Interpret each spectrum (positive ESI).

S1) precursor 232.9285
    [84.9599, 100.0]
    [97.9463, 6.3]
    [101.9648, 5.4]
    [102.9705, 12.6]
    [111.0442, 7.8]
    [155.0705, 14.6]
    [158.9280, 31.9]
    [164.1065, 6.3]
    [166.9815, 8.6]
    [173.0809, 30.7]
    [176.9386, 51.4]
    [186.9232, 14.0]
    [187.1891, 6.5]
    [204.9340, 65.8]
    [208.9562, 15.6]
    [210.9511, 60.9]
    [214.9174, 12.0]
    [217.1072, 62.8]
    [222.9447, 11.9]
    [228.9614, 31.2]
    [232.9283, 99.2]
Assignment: Reads as inorganic or metal-containing ion. It comes off at 0.9 min.

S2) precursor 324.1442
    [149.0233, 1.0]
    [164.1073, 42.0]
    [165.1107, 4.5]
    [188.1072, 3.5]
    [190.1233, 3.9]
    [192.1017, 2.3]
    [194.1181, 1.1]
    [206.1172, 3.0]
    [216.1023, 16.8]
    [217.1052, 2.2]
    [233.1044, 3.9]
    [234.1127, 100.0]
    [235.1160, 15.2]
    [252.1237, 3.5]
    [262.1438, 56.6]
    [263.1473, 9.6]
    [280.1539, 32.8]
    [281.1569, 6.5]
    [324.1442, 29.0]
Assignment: Mass differences fit CO2 to 280.1539. Tentative composition C16H22NO6+. It comes off at 0.8 min.

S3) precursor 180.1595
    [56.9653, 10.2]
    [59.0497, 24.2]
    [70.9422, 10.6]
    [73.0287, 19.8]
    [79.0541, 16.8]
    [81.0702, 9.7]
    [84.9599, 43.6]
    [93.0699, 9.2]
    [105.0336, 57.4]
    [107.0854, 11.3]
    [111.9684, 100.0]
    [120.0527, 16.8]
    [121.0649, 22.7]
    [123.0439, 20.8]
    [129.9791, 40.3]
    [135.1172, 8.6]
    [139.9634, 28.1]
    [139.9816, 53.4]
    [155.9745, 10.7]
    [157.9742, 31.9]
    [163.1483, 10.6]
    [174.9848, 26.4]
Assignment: Reads as inorganic or metal-containing ion. This scan alone may not settle the call. It comes off at 0.9 min.

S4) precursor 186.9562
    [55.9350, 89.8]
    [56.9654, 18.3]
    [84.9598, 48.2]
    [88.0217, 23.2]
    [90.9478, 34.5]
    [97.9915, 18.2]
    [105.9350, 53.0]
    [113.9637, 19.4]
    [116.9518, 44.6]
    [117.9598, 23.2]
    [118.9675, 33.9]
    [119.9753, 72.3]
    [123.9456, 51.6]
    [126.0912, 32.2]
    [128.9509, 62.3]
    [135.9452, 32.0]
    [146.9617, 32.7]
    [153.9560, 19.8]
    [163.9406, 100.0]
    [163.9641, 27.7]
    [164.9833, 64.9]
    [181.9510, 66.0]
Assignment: Reads as inorganic or metal-containing ion. It comes off at 0.9 min.

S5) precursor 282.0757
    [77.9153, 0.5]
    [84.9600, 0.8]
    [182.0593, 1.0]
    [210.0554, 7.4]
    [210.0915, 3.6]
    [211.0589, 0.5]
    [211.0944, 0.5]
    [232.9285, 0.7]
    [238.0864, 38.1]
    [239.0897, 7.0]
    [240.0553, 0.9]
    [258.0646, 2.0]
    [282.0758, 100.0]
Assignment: Mass differences fit CO2 to 238.0864. C16H12NO4+; most likely C16H11NO4 as [M+H]+. No structure assigned. It comes off at 0.9 min.

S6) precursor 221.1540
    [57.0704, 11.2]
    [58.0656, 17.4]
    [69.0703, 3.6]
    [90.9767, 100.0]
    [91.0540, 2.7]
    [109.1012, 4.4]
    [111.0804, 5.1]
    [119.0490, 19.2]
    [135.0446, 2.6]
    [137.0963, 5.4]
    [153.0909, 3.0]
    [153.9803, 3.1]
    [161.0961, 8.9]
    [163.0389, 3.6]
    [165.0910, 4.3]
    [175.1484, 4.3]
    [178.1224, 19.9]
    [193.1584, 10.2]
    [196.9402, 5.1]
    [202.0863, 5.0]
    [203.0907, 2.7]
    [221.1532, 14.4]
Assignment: Mass differences fit CO to 193.1584. Ion formula C14H21O2+; adduct and structure open. Much of the strong signal is not assigned to this ion. It comes off at 0.8 min.

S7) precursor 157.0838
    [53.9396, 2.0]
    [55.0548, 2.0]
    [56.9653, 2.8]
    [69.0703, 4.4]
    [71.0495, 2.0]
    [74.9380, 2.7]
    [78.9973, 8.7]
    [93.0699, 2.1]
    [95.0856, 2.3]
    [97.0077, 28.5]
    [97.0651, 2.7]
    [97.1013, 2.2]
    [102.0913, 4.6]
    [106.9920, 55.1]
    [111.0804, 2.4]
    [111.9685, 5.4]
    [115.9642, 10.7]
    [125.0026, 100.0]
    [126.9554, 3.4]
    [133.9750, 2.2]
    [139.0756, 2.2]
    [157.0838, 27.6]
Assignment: Tentative composition C6H14NaO3+. This spectrum alone may not be enough to confirm it. Much of the strong signal is not assigned to this ion. It comes off at 0.9 min.

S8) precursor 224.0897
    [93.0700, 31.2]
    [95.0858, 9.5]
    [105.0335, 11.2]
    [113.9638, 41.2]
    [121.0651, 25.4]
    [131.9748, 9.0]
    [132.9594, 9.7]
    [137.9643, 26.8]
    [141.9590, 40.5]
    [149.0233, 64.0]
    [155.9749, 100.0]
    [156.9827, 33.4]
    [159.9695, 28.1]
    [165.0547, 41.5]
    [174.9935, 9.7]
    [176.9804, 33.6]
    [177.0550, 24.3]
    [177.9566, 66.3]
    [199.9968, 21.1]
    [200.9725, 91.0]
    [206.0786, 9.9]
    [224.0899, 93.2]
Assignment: Ion formula C9H15NNaO4+; adduct and structure open. This ion alone may not settle the call. Much of the strong signal is not assigned to this ion. It comes off at 0.9 min.

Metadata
MS platform: Q Exactive
Material: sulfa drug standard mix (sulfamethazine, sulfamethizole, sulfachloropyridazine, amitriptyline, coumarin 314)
Run type: standard
Data set: ONR RatStudy
Tags: Sleep Deprivation
